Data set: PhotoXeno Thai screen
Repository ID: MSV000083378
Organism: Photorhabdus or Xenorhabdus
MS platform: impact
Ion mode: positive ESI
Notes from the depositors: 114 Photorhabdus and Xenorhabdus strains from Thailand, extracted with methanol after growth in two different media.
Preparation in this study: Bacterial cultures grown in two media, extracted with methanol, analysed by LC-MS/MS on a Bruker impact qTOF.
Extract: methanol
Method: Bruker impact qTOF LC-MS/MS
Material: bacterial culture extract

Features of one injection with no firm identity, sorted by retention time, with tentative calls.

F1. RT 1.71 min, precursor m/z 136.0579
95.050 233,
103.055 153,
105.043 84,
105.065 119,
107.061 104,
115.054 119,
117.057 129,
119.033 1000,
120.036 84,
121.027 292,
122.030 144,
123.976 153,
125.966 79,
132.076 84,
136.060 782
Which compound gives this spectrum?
Tentative formulas, best first: C4H10NO4+ (23% of fragment height). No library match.

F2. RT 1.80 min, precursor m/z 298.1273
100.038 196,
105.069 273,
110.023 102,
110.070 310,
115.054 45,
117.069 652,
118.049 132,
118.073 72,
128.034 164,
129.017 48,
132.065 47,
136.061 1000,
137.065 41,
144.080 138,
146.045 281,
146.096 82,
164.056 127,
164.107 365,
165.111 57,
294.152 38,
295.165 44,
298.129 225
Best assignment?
Small ions: 118.049 C4H8NO3+. No formula scored well. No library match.

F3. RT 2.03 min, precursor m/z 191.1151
103.053 80 (C8H7+ (C3H8N2O lost)),
104.059 24,
105.069 21,
107.047 35,
114.127 43,
115.053 26,
116.048 175 (C8H6N+ (C3H9NO lost)),
117.056 34,
118.065 29,
128.050 37,
130.064 1000 (C9H8N+ (C2H7NO lost)),
131.067 98,
132.079 47 (C9H10N+ (C2H5NO lost)),
143.071 31,
144.044 294,
144.079 59,
146.058 43 (C9H8NO+ (C2H7N lost)),
162.055 115
Identity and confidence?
Likely formula C11H14N2O ([M+H]+, ion C11H15N2O+).

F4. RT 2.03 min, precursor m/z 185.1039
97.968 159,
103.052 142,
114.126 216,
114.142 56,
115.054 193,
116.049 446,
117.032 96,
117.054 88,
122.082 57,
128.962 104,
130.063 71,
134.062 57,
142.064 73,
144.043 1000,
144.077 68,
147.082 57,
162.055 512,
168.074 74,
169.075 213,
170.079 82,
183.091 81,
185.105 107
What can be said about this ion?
Best ion formula, uncertain: C12H13N2+. This ion alone may not settle the call. Some main peaks are unassigned, so the spectrum may be mixed.

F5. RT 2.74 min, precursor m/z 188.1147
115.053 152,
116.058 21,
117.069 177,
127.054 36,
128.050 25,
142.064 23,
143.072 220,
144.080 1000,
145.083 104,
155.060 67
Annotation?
Tentative formulas, best first: C11H14N3+ (78% of fragment height). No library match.

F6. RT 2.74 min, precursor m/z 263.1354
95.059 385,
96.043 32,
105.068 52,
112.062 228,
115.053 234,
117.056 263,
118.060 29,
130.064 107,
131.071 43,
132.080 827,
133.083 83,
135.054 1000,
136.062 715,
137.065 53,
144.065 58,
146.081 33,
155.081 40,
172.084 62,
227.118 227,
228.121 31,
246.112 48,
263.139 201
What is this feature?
Tentative formulas, best first: C14H19N2O3+ (91% of fragment height). If C14H19N2O3+: fragment formulas: 246.112 C14H16NO3+, 227.118 C14H15N2O+, 155.081 C7H11N2O2+, 144.065 C6H10NO3+, 135.054 C7H7N2O+, 132.080 C9H10N+, 130.064 C9H8N+, 115.053 C9H7+, 105.068 C8H9+, 95.059 C5H7N2+. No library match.

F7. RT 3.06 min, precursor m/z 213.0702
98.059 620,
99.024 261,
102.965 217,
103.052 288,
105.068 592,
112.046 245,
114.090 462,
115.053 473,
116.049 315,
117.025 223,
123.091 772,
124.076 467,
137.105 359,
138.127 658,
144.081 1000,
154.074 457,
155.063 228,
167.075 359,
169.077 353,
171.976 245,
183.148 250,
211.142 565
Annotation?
No formula scored well. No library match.

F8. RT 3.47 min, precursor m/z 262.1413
95.059 107,
98.059 97 (C5H8NO+),
103.054 85 (C8H7+),
105.069 150 (C8H9+),
110.057 80 (C6H8NO+),
112.038 81 (C5H6NO2+),
113.070 134,
115.054 171 (C9H7+),
117.069 669 (C9H9+),
118.071 96,
128.069 119 (C6H10NO2+),
130.062 110 (C9H8N+),
131.081 172,
132.080 214 (C9H10N+),
135.055 135,
136.063 176,
142.064 103 (C10H8N+),
144.080 1000,
145.083 132,
152.107 208 (C9H14NO+),
170.061 196,
202.122 241 (C13H16NO+ (C2H4O2 lost))
What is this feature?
Best ion formula, uncertain: C15H20NO3+. This ion alone may not settle the call.

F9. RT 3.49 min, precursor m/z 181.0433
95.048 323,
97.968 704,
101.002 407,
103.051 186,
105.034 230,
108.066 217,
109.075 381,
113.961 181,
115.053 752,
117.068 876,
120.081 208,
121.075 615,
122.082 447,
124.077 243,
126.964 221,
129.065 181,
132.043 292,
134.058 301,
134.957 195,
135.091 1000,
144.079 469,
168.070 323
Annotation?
No formula scored well. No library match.

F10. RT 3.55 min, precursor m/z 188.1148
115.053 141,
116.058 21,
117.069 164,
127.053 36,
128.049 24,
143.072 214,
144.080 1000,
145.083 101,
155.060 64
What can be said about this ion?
Tentative formulas, best first: C11H14N3+ (80% of fragment height). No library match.

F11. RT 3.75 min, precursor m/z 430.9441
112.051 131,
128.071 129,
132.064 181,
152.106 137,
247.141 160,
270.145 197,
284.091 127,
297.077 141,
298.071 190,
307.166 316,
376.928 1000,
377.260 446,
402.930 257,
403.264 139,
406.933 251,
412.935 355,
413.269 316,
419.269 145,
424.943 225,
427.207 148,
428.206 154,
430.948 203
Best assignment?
Neutral losses: H2O to 412.935. Small ions: 132.064 C5H10NO3+. No formula scored well. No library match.

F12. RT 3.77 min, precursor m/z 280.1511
95.085 109 (C7H11+),
98.059 287 (C5H8NO+),
104.052 90,
105.069 208 (C8H9+),
115.053 135 (C9H7+),
117.069 1000 (C9H9+),
118.072 104,
128.070 204 (C6H10NO2+),
129.101 375,
134.095 110 (C9H12N+),
140.071 115 (C7H10NO2+),
191.086 255,
192.093 414,
193.098 88,
202.078 100,
202.122 747 (C13H16NO+ (C2H6O3 lost)),
203.084 173,
203.125 127,
220.087 489,
221.093 115,
262.144 762 (C15H20NO3+ (H2O lost)),
263.150 88
Identity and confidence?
Best ion formula, uncertain: C15H22NO4+.

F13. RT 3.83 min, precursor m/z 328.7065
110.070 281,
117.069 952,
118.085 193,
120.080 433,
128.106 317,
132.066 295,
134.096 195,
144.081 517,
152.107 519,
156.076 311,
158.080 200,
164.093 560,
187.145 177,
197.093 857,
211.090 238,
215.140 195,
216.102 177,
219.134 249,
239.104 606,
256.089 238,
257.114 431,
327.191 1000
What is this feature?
Small ions: 118.085 C5H12NO2+. No formula scored well. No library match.

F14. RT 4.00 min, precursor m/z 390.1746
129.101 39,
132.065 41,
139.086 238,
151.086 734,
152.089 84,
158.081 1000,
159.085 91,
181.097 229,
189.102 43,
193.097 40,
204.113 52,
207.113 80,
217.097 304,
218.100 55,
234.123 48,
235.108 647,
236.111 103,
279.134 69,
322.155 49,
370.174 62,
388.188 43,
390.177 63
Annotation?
No formula scored well. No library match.

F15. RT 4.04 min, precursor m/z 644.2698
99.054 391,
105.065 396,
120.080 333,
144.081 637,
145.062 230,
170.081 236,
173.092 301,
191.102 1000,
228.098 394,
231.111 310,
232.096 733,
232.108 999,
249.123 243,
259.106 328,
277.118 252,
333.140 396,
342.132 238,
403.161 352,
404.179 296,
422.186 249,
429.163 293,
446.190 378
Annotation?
No formula scored well. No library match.

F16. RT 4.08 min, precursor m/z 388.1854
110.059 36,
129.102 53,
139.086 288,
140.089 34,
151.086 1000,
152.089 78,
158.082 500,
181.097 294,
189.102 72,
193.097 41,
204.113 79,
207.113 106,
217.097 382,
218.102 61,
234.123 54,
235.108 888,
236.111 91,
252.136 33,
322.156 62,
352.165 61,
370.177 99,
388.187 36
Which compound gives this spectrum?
Tentative formulas, best first: C18H31NO6P+ (95% of fragment height); C20H26N3O5+ (94% of fragment height). The first would be C18H30NO6P as [M+H]+. If C18H31NO6P+: assigned ions: 370.177 C18H29NO5P+, 352.165 C18H27NO4P+, 322.156 C17H25NO3P+, 217.097 C10H18O3P+, 193.097 C8H18O3P+, 181.097 C7H18O3P+, 158.082 C7H12NO3+. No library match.

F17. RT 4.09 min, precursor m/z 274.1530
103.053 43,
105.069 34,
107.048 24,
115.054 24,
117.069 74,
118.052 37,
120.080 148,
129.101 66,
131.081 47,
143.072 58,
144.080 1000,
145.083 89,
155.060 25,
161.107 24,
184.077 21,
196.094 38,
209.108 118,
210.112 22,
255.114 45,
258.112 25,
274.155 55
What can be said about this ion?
Tentative formulas, best first: C15H20N3O2+ (86% of fragment height). The first would be C15H19N3O2 as [M+H]+. If C15H20N3O2+: assigned ions: 209.108 C14H13N2+, 131.081 C5H11N2O2+, 120.080 C8H10N+, 117.069 C9H9+, 103.053 C8H7+. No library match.

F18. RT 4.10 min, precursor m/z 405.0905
106.997 171,
114.054 106 (C5H8NO2+),
120.080 99 (C8H10N+),
128.108 152 (C7H14NO+),
129.102 148,
132.064 113 (C5H10NO3+),
142.085 290 (C7H12NO2+),
144.081 186,
145.042 194,
157.043 446,
157.108 80,
159.077 95 (C6H11N2O3+),
164.107 96,
173.039 117,
178.035 117 (C6H12NOS2+),
184.096 104 (C9H14NO3+),
230.112 94,
230.140 121,
307.115 1000,
308.117 169,
309.110 106,
323.197 159
What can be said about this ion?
Tentatively CSSCCNC(=O)CCNC(=O)C(O)C(C)(C)COP(=O)(O)O (C12H25N2O7PS2, [M+H]+). A better scan would help confirm this.
Possible structures for C12H25N2O7PS2 [M+H]+ (probability): CSSCCNC(=O)CCNC(=O)C(O)C(C)(C)COP(=O)(O)O (0.63); something else (0.37)

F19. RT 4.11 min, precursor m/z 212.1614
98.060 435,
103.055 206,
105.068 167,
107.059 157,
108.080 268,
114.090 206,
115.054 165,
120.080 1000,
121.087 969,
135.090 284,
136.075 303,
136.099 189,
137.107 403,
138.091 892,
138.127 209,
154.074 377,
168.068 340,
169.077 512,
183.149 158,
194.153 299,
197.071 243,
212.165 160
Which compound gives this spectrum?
Tentative formulas, best first: C12H22NO2+ (49% of fragment height). If C12H22NO2+: assigned ions: 194.153 C12H20NO+, 138.127 C9H16N+, 138.091 C8H12NO+, 115.054 C9H7+, 114.090 C6H12NO+, 108.080 C7H10N+, 105.068 C8H9+, 103.055 C8H7+, 98.060 C5H8NO+. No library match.

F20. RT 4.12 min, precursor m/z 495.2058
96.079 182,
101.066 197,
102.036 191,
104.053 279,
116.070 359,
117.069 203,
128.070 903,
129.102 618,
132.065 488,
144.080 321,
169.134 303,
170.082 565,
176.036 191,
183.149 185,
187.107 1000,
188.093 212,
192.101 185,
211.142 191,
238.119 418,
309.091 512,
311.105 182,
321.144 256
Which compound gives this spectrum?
Small ions: 116.070 C5H10NO2+. No formula scored well. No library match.

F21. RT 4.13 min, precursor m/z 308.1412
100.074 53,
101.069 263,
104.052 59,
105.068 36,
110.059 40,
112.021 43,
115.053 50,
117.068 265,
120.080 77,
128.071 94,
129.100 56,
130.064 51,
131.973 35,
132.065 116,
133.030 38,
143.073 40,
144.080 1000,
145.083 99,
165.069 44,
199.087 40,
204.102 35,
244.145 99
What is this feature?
Small ions: 120.080 C8H10N+, 101.069 C4H9N2O+. Tentative formulas, best first: C15H22N3O2S+ (94% of fragment height). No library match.

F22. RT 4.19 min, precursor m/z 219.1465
97.990 506,
103.053 337 (C8H7+),
105.069 1000 (C8H9+),
116.072 256,
117.069 374 (C9H9+),
120.043 220 (C7H6NO+ (C6H13N lost)),
120.079 271 (C8H10N+ (C5H9NO lost)),
122.094 298 (C8H12N+ (C5H7NO lost)),
130.064 645 (C9H8N+ (C4H11NO lost)),
134.956 295,
135.024 184,
142.062 169,
144.081 295,
146.059 250 (C9H8NO+ (C4H11N lost)),
150.077 295,
151.085 199 (C8H11N2O+ (C5H8 lost)),
157.077 172,
160.076 434 (C10H10NO+ (C3H9N lost)),
163.086 163 (C9H11N2O+ (C4H8 lost)),
176.037 163,
191.085 223,
192.095 172
What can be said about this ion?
Best ion formula, uncertain: C13H19N2O+. A better scan would help confirm this.
